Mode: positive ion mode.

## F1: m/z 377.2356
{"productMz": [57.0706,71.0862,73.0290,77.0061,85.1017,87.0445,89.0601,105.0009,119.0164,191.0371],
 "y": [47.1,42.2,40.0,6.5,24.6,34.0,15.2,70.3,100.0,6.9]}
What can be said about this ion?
Ion C19H37O5S+, likely [M+H]+ of C19H36O5S; structure open. Class: Carboxylic acids and derivatives. Eluted at 10.5 min.
Peak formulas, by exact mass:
57.0706 = C4H9+
71.0862 = C5H11+
73.0290 = C3H5O2+
77.0061 = C2H5OS+
85.1017 = C6H13+
87.0445 = C4H7O2+
105.0009 = C3H5O2S+
119.0164 = C4H7O2S+
191.0371 = C7H11O4S+ (loss of C12H26O)

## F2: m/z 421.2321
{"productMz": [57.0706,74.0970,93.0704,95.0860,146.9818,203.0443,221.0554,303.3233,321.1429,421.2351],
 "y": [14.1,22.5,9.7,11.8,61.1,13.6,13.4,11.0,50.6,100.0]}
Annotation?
Tentatively Tri(butoxyethyl)phosphate, CCCCOCCOP(=O)(OCCOCCCC)OCCOCCCC (C18H39O7P, [M+Na]+). Eluted at 10.1 min.
Candidates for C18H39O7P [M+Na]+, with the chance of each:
Tri(butoxyethyl)phosphate, CCCCOCCOP(=O)(OCCOCCCC)OCCOCCCC: 0.66
other: 0.34
Peak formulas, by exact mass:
57.0706 = C4H9+
93.0704 = C7H9+
95.0860 = C7H11+
146.9818 = C2H5NaO4P+
203.0443 = C6H13NaO4P+
221.0554 = C6H15NaO5P+
421.2351 = C18H39NaO7P+ (precursor)

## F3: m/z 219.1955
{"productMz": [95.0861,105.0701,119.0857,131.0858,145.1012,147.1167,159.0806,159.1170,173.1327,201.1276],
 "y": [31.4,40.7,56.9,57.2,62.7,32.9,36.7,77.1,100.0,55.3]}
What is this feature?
Ion C12H27O3+, likely [M+H]+ of C12H26O3; structure open. Eluted at 9.4 min.

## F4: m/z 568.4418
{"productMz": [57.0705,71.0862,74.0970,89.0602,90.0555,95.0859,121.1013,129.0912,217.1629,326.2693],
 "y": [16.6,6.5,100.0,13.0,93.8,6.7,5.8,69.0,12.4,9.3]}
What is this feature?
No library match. Ranked ion formulas (unconfirmed): C29H62NO9+ 0.71. Under C29H62NO9+: main product ions: 129.0912 C7H13O2+, 121.1013 C9H13+, 95.0859 C7H11+, 89.0602 C4H9O2+, 71.0862 C5H11+, 57.0705 C4H9+. Eluted at 10.8 min.

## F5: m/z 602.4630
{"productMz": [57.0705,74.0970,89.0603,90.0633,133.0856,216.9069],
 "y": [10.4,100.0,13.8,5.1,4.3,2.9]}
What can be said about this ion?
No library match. Ranked ion formulas (unconfirmed): C33H64NO8+ 0.78. The first would be C33H63NO8 as [M+H]+. Under C33H64NO8+: main product ions: 74.0970 C4H12N+, 57.0705 C4H9+. Eluted at 10.3 min.

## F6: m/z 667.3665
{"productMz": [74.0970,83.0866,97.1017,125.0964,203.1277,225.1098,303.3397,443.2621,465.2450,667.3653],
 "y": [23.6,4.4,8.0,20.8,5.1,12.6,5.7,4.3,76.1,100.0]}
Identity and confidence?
Ion C33H56NaO12+, likely [M+Na]+ of C33H56O12; structure open. Eluted at 10.6 min.

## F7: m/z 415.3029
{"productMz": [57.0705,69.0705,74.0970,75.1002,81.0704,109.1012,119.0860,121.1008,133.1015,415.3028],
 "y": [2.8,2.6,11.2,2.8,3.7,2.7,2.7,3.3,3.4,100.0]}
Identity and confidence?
Ion C21H44NaO6+, likely [M+Na]+ of C21H44O6; structure open. This ion alone may not settle the call. Eluted at 10.2 min.
Peak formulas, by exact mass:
57.0705 = C4H9+
69.0705 = C5H9+
81.0704 = C6H9+
109.1012 = C8H13+
119.0860 = C9H11+
121.1008 = C9H13+
133.1015 = C10H13+
415.3028 = C21H44NaO6+ (precursor)

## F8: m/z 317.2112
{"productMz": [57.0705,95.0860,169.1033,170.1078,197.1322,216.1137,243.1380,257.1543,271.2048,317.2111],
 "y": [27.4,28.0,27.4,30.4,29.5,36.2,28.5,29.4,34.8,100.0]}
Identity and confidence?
Ion formula C20H29O3+; adduct and structure open. Eluted at 9.5 min.
Peak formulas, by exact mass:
57.0705 = C4H9+
95.0860 = C7H11+
197.1322 = C15H17+ (loss of C5H12O3)
243.1380 = C16H19O2+ (loss of C4H10O)
257.1543 = C17H21O2+ (loss of C3H8O)
317.2111 = C20H29O3+ (precursor)

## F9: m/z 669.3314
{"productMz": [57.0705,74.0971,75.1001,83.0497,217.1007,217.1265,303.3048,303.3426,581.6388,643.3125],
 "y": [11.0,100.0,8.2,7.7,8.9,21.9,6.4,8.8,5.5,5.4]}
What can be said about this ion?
Ion formula probably C34H55O9P2+. This scan alone may not settle the call. Much of the strong signal is not assigned to this ion. Eluted at 10.9 min.

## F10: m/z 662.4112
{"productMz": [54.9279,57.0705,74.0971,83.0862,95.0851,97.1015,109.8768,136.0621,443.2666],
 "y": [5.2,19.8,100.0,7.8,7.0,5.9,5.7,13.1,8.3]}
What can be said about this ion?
Ion formula C33H60NO12+; adduct and structure open. This scan alone may not settle the call. Eluted at 10.6 min.
Peak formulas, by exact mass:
57.0705 = C4H9+
83.0862 = C6H11+
95.0851 = C7H11+
97.1015 = C7H13+

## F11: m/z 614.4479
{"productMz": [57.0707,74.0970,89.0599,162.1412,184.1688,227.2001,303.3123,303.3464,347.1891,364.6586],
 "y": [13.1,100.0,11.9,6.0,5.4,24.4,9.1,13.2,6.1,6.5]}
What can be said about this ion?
Ion formula C30H64NO11+; adduct and structure open. Class: Fatty Acyls. This scan alone may not settle the call. Eluted at 10.2 min.
Peak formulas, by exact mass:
57.0707 = C4H9+
89.0599 = C4H9O2+

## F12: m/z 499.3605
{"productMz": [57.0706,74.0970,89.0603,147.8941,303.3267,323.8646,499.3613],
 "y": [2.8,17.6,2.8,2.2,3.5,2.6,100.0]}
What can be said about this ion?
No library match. No formula scored well. By mass alone: 89.0603 C4H9O2+, 74.0970 C4H12N+. Possible markers: 89.0603 (polyethylene glycol unit). Eluted at 11.0 min.

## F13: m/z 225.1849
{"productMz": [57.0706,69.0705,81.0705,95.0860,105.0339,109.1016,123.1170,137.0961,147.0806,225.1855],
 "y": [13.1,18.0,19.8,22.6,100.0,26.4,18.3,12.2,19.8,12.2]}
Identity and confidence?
Ion formula C14H25O2+; adduct and structure open. Eluted at 10.2 min.

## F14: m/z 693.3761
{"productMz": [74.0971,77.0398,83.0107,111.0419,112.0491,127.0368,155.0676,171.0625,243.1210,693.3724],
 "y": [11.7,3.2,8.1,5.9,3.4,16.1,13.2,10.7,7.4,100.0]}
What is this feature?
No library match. No formula scored well. By mass alone: 74.0971 C4H12N+. Eluted at 10.5 min.

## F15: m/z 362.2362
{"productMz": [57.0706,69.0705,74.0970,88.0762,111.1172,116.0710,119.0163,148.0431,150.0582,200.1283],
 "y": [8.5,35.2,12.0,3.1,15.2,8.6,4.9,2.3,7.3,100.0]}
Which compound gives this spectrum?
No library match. Ranked ion formulas (unconfirmed): C18H36NO4S+ 0.85. The first would be C18H35NO4S as [M+H]+. Under C18H36NO4S+: fragment formulas: 200.1283 C10H18NO3+, 150.0582 C5H12NO2S+, 119.0163 C4H7O2S+, 116.0710 C5H10NO2+, 111.1172 C8H15+, 74.0970 C4H12N+, 69.0705 C5H9+, 57.0706 C4H9+. Eluted at 9.7 min.

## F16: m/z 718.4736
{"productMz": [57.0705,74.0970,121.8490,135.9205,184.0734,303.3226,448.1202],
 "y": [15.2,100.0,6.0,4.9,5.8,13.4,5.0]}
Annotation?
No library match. Ranked ion formulas (unconfirmed): C37H68NO12+ 0.31. By mass alone: 74.0970 C4H12N+. Eluted at 10.6 min.

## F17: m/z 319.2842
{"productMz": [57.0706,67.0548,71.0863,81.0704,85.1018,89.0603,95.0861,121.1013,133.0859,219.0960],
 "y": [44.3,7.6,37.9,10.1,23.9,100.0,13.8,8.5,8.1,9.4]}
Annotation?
[M+H]+ of C18H38O4; probably Triethylene Glycol Monododecyl Ether, CCCCCCCCCCCCOCCOCCOCCO or a near isomer. Eluted at 10.5 min.
Candidates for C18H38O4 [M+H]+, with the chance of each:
Triethylene Glycol Monododecyl Ether, CCCCCCCCCCCCOCCOCCOCCO: 0.79
other: 0.21
Peak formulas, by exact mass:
57.0706 = C4H9+
67.0548 = C5H7+
71.0863 = C5H11+
81.0704 = C6H9+
85.1018 = C6H13+
95.0861 = C7H11+
121.1013 = C9H13+ (loss of C9H26O4)

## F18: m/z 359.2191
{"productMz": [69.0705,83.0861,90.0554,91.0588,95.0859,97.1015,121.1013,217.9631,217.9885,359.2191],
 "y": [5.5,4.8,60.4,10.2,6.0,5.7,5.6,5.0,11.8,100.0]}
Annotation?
Ion formula probably C17H31N2O6+. Eluted at 10.6 min.
Peak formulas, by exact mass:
69.0705 = C5H9+
83.0861 = C6H11+
90.0554 = C3H8NO2+
95.0859 = C7H11+
97.1015 = C7H13+
121.1013 = C9H13+
359.2191 = C17H31N2O6+ (precursor)

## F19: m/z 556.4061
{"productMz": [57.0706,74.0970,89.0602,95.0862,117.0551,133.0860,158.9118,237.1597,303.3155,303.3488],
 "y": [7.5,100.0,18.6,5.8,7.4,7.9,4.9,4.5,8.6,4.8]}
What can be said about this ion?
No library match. Ranked ion formulas (unconfirmed): C27H58NO10+ 0.60. Under C27H58NO10+: assigned ions: 133.0860 C6H13O3+, 117.0551 C5H9O3+, 95.0862 C7H11+, 89.0602 C4H9O2+, 57.0706 C4H9+. Eluted at 10.3 min.

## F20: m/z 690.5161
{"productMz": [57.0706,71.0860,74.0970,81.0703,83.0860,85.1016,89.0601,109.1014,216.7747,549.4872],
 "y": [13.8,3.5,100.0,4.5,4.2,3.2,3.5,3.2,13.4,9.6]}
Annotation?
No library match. Ranked ion formulas (unconfirmed): C37H72NO10+ 0.43. By mass alone: 74.0970 C4H12N+. Eluted at 10.3 min.

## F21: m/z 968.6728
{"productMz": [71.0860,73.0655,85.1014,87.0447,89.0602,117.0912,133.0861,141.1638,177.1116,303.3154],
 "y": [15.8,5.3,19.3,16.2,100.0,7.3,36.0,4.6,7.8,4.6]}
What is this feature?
Ion C46H98NO19+, likely [M+NH4]+ of C46H94O19; structure open. Eluted at 9.7 min.
Candidates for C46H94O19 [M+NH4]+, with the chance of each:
CCCCCCCCCCOCCOCCOCCOCCOCCOCCOCCOCCOCCOCCOCCOCCOCCOCCOCCOCCOCCOCCO: 0.30
other: 0.70
Peak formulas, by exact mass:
71.0860 = C5H11+
73.0655 = C4H9O+
85.1014 = C6H13+
87.0447 = C4H7O2+
89.0602 = C4H9O2+
117.0912 = C6H13O2+
133.0861 = C6H13O3+
141.1638 = C10H21+

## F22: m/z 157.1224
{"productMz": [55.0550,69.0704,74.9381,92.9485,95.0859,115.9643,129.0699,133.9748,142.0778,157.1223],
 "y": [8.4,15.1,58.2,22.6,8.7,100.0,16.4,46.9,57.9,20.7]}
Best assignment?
Ion formula probably C9H17O2+. The call may need more than this one scan. Much of the strong signal is not assigned to this ion. Eluted at 10.3 min.

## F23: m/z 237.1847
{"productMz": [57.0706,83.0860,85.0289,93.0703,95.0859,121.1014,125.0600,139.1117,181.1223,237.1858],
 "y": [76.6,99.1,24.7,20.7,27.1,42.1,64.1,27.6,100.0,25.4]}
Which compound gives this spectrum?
Ion C15H25O2+, likely [M+H]+ of C15H24O2; structure open. Eluted at 9.9 min.
Peak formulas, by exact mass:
57.0706 = C4H9+ (loss of C11H16O2)
83.0860 = C6H11+ (loss of C9H14O2)
85.0289 = C4H5O2+ (loss of C11H20)
93.0703 = C7H9+ (loss of C8H16O2)
95.0859 = C7H11+ (loss of C8H14O2)
121.1014 = C9H13+ (loss of C6H12O2)
125.0600 = C7H9O2+ (loss of C8H16)
139.1117 = C9H15O+ (loss of C6H10O)
181.1223 = C11H17O2+ (loss of C4H8)
237.1858 = C15H25O2+ (precursor)

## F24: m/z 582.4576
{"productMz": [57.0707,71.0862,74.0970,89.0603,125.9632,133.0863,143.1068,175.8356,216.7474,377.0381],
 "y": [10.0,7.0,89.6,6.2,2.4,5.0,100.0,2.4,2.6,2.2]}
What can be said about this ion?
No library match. Ranked ion formulas (unconfirmed): C30H64NO9+ 0.69. Under C30H64NO9+: peaks explained: 143.1068 C8H15O2+, 133.0863 C6H13O3+, 89.0603 C4H9O2+, 71.0862 C5H11+, 57.0707 C4H9+. Eluted at 11.0 min.

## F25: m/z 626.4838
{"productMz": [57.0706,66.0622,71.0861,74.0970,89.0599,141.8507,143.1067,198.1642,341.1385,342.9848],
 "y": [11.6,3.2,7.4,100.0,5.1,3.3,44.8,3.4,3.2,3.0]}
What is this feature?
Ion formula C32H68NO10+; adduct and structure open. This scan alone may not settle the call. Eluted at 10.9 min.
Peak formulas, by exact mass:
57.0706 = C4H9+
71.0861 = C5H11+
89.0599 = C4H9O2+
143.1067 = C8H15O2+

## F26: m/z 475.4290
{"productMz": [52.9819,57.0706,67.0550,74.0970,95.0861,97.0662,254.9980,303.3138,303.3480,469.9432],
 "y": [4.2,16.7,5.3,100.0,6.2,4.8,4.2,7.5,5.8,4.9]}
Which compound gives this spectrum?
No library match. No formula scored well. By mass alone: 95.0861 C7H11+, 74.0970 C4H12N+. Eluted at 10.9 min.

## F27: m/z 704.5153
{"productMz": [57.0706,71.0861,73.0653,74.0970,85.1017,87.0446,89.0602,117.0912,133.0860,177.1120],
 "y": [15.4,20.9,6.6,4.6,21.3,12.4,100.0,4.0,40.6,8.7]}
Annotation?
[M+NH4]+ of C34H70O13; a weak lead is CCCCCCCCCCOCCOCCOCCOCCOCCOCCOCCOCCOCCOCCOCCOCCO or something close to it. Class: Organooxygen compounds. Eluted at 9.7 min.
Candidates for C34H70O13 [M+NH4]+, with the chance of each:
CCCCCCCCCCOCCOCCOCCOCCOCCOCCOCCOCCOCCOCCOCCOCCO: 0.58
other: 0.42
Peak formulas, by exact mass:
57.0706 = C4H9+
71.0861 = C5H11+
73.0653 = C4H9O+
85.1017 = C6H13+
87.0446 = C4H7O2+
89.0602 = C4H9O2+
117.0912 = C6H13O2+
133.0860 = C6H13O3+
177.1120 = C8H17O4+

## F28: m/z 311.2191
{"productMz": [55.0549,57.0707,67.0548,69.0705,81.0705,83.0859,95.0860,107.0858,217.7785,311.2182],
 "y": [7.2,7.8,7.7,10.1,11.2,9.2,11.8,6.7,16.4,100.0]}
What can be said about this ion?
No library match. No formula scored well. By mass alone: 107.0858 C8H11+, 95.0860 C7H11+, 83.0859 C6H11+, 81.0705 C6H9+, 69.0705 C5H9+, 67.0548 C5H7+. Eluted at 10.5 min.

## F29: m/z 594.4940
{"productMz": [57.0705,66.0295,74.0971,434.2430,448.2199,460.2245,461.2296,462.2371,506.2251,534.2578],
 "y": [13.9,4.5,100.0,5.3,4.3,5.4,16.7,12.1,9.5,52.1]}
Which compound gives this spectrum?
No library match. No formula scored well. By mass alone: 74.0971 C4H12N+, 57.0705 C4H9+. Eluted at 11.0 min.

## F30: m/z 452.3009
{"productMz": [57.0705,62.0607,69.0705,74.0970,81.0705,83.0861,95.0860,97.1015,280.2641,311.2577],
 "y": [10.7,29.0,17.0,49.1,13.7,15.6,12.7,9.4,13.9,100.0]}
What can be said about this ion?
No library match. No formula scored well. By mass alone: 97.1015 C7H13+, 95.0860 C7H11+, 83.0861 C6H11+, 81.0705 C6H9+, 74.0970 C4H12N+, 69.0705 C5H9+, 62.0607 C2H8NO+. Eluted at 9.3 min.

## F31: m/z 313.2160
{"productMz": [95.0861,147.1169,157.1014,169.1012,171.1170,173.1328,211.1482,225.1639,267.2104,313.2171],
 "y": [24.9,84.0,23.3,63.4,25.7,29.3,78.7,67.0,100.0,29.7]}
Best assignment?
Ion formula C21H29O2+; adduct and structure open. Eluted at 10.5 min.
Peak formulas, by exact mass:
95.0861 = C7H11+
147.1169 = C11H15+ (loss of C10H14O2)
157.1014 = C12H13+ (loss of C9H16O2)
169.1012 = C13H13+ (loss of C8H16O2)
171.1170 = C13H15+ (loss of C8H14O2)
173.1328 = C13H17+ (loss of C8H12O2)
211.1482 = C16H19+ (loss of C5H10O2)
225.1639 = C17H21+ (loss of C4H8O2)
313.2171 = C21H29O2+ (precursor)

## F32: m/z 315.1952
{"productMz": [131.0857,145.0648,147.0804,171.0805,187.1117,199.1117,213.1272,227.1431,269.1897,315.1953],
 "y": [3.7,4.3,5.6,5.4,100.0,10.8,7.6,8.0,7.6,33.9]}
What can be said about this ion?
Tentatively CC(C)c1ccc2c(c1)C(=O)CC1C(C)(C(=O)O)CCCC21C (C20H26O3, [M+H]+). Class: Prenol lipids. Eluted at 9.8 min.
Candidates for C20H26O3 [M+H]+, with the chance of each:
CC(C)c1ccc2c(c1)C(=O)CC1C(C)(C(=O)O)CCCC21C: 0.68
CC(C)c1ccc2c(c1)C(=O)CC1C(C)(C)CCCC21C(=O)O: 0.06
CC(C)c1ccc2c(c1)C(=O)CC1C(C)(OC=O)CCCC21C: 0.05
CC(C)c1ccc2c(c1)CC(=O)C1C(C)(C(=O)O)CCCC21C: 0.04
CC(C)c1ccc2c(c1)C(=O)CC1(C)C(C(=O)O)CCCC21C: 0.04
other: 0.13
Peak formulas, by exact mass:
145.0648 = C10H9O+ (loss of C10H18O2)
147.0804 = C10H11O+ (loss of C10H16O2)
171.0805 = C12H11O+ (loss of C8H16O2)
187.1117 = C13H15O+ (loss of C7H12O2)
199.1117 = C14H15O+ (loss of C6H12O2)
213.1272 = C15H17O+ (loss of C5H10O2)
227.1431 = C16H19O+ (loss of C4H8O2)
315.1953 = C20H27O3+ (precursor)

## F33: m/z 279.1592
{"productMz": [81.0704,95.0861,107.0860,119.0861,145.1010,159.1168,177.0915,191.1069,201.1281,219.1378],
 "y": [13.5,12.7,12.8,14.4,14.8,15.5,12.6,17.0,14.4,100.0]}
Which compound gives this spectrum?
Ion C16H23O4+, likely [M+H]+ of C16H22O4; structure open. Eluted at 9.3 min.
Peak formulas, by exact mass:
81.0704 = C6H9+ (loss of C10H14O4)
95.0861 = C7H11+ (loss of C9H12O4)
107.0860 = C8H11+ (loss of C8H12O4)
119.0861 = C9H11+ (loss of C7H12O4)
145.1010 = C11H13+ (loss of C5H10O4)
159.1168 = C12H15+ (loss of C4H8O4)
177.0915 = C11H13O2+ (loss of C5H10O2)
191.1069 = C12H15O2+ (loss of C4H8O2)
201.1281 = C14H17O+ (loss of C2H6O3)
219.1378 = C14H19O2+ (loss of C2H4O2)

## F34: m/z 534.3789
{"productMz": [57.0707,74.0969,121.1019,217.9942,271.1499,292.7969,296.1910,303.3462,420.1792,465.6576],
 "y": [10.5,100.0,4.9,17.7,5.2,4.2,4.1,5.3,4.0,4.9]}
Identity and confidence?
Ion C31H52NO6+, likely [M+H]+ of C31H51NO6; structure open. Eluted at 10.4 min.
Peak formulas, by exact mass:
57.0707 = C4H9+
74.0969 = C4H12N+
121.1019 = C9H13+
271.1499 = C21H19+

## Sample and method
Source given for the study: environmental samples
Mass spectrometer: Q Exactive HF
Preparation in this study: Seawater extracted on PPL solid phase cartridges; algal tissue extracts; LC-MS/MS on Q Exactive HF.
Sample: water position: Mid_water; material: seawater dissolved organic matter; setting: kelp forest site 1; extract: PPL solid phase extraction
Data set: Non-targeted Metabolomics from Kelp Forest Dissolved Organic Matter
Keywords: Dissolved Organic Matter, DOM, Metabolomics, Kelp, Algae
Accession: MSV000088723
